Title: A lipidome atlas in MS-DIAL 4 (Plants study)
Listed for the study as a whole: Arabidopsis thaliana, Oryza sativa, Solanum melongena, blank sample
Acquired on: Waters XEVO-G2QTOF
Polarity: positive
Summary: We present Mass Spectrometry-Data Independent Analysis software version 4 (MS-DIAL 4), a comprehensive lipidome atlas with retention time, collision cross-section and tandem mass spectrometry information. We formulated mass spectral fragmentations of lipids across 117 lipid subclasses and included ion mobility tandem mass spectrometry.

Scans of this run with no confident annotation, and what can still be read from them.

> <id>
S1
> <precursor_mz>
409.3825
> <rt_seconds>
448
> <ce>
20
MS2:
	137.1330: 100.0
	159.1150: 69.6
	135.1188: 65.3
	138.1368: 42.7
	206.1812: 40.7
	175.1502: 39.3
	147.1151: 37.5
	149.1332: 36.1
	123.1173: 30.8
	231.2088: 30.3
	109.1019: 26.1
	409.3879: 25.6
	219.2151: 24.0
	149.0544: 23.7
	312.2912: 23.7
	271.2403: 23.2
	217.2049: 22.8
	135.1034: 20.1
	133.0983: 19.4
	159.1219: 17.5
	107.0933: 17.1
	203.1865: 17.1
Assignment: Ion formula probably C30H49+. Some main peaks are unassigned, so the spectrum may be mixed.

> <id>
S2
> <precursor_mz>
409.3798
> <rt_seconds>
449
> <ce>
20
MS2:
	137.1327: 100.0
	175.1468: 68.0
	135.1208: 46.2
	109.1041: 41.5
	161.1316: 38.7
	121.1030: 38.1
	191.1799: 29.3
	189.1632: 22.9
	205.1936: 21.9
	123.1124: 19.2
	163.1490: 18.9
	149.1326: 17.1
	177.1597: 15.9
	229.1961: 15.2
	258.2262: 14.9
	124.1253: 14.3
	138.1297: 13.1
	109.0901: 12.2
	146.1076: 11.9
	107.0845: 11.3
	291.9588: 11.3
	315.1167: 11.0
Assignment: Ion formula C30H49+; adduct and structure open. A better scan would help confirm this.

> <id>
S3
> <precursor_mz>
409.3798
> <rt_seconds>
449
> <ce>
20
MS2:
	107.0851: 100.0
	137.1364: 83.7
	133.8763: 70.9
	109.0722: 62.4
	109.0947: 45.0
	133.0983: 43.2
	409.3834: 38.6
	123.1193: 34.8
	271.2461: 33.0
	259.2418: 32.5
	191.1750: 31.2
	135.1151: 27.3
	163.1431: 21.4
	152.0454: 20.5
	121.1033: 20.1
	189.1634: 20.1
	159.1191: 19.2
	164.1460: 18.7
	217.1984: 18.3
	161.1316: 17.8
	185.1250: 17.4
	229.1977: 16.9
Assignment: Ion formula probably C30H49+. A better scan would help confirm this. Some main peaks are unassigned, so the spectrum may be mixed.

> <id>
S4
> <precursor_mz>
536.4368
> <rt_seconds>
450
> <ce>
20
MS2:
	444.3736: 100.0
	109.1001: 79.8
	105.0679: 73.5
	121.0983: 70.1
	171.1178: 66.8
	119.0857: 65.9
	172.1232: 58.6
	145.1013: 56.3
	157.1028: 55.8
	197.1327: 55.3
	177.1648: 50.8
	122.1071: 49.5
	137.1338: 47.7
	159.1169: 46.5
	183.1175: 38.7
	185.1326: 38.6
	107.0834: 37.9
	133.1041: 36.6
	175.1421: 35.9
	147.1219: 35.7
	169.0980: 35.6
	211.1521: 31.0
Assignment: Small ions: 171.1178 C13H15+, 159.1169 C12H15+, 145.1013 C11H13+, 137.1338 C10H17+, 119.0857 C9H11+.

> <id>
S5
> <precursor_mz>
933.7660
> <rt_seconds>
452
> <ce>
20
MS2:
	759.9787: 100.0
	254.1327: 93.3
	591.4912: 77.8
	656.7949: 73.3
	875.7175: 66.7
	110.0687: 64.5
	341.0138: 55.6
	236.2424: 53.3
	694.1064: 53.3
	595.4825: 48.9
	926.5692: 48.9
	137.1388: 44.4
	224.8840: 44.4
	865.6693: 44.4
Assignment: Ion formula probably C59H101N2O6+. This ion alone may not settle the call. Some main peaks are unassigned, so the spectrum may be mixed.

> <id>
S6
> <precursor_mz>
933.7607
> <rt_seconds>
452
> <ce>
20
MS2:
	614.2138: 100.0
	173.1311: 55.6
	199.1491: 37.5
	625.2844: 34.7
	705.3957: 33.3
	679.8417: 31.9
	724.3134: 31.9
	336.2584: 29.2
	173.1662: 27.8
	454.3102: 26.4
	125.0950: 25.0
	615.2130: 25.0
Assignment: Ion formula C59H101N2O6+; adduct and structure open. This ion alone may not settle the call.

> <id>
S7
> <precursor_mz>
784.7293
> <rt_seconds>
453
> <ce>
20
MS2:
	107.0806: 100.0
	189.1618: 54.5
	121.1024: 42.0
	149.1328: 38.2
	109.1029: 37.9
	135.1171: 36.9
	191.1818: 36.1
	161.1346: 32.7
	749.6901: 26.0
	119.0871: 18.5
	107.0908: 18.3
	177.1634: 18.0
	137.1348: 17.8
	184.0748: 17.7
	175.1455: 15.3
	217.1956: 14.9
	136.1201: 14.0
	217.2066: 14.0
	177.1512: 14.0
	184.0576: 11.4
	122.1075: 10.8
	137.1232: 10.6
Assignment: Small ions: 149.1328 C11H17+.

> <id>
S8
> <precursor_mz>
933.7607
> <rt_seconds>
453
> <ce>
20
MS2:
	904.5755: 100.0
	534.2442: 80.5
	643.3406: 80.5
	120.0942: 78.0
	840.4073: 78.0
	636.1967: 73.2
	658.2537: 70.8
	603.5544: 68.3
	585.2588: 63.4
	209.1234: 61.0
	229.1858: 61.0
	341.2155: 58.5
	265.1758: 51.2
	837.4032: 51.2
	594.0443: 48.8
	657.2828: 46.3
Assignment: Ion formula C59H101N2O6+; adduct and structure open. This ion alone may not settle the call. Some main peaks are unassigned, so the spectrum may be mixed.

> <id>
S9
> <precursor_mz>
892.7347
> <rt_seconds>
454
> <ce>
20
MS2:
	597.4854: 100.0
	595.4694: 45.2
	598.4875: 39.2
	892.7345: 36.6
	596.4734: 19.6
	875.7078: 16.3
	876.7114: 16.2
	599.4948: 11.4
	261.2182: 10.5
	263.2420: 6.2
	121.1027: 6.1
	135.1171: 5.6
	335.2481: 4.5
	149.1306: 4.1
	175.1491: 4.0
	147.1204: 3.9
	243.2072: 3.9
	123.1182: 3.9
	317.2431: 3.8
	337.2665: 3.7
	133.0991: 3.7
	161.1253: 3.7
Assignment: Ion formula C57H98NO6+; adduct and structure open. A better scan would help confirm this.

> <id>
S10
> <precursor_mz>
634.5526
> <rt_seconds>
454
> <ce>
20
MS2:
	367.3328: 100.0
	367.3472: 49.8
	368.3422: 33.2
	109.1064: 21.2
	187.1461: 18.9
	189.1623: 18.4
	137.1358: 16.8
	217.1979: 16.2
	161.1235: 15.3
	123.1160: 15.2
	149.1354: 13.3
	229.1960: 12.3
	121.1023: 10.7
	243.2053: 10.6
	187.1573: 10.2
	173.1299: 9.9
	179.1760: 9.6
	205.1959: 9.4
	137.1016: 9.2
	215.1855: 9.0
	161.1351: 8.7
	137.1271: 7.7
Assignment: Ion formula probably C43H72NO2+. A better scan would help confirm this.

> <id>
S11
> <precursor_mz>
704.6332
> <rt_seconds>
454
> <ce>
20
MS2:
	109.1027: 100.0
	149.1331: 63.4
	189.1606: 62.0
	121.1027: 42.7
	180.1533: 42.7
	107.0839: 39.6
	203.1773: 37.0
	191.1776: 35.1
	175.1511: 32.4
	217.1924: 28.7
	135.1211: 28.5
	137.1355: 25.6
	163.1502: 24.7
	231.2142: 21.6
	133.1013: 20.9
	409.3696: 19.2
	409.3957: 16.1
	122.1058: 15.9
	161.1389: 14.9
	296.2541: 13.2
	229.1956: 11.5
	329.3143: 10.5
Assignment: Ion formula probably C48H82NO2+. A better scan would help confirm this. Some main peaks are unassigned, so the spectrum may be mixed.

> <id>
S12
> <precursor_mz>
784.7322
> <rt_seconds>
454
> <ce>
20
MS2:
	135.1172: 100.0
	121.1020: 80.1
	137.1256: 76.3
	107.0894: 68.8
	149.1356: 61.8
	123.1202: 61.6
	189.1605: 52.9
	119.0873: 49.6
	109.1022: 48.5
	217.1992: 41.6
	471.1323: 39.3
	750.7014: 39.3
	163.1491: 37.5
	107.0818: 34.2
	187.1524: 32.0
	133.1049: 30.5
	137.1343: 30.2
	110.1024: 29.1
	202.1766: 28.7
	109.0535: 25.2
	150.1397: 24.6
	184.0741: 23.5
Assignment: Small ions: 163.1491 C12H19+, 109.1022 C8H13+, 107.0818 C3H11N2O2+.

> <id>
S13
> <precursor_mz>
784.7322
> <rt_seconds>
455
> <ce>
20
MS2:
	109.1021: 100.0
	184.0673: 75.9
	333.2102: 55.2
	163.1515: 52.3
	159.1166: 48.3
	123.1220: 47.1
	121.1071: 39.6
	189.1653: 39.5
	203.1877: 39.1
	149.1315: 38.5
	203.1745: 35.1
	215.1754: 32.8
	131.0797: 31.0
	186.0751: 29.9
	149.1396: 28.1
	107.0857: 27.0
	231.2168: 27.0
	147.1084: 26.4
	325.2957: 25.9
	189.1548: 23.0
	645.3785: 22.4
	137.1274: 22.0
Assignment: Small ions: 159.1166 C12H15+, 149.1396 C5H17N4O+, 109.1021 C8H13+, 107.0857 C8H11+.

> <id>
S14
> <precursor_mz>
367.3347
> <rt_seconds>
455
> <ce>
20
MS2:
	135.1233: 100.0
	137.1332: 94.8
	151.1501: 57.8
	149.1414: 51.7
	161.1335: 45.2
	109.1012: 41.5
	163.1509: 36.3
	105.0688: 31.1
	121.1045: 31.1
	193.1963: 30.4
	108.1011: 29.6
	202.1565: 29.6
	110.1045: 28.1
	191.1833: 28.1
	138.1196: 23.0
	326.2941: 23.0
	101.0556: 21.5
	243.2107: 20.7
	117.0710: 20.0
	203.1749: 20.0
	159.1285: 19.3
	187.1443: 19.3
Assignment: Ion formula probably C27H43+. Some main peaks are unassigned, so the spectrum may be mixed.

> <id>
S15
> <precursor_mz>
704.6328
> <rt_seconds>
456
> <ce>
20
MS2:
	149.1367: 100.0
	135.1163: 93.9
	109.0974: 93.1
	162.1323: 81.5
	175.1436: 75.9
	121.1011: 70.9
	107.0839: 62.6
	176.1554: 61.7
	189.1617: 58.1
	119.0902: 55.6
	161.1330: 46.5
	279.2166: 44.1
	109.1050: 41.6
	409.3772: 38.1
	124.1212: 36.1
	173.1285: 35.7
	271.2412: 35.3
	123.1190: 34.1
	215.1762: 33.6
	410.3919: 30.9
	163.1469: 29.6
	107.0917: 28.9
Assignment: Ion formula probably C48H82NO2+. Some main peaks are unassigned, so the spectrum may be mixed.
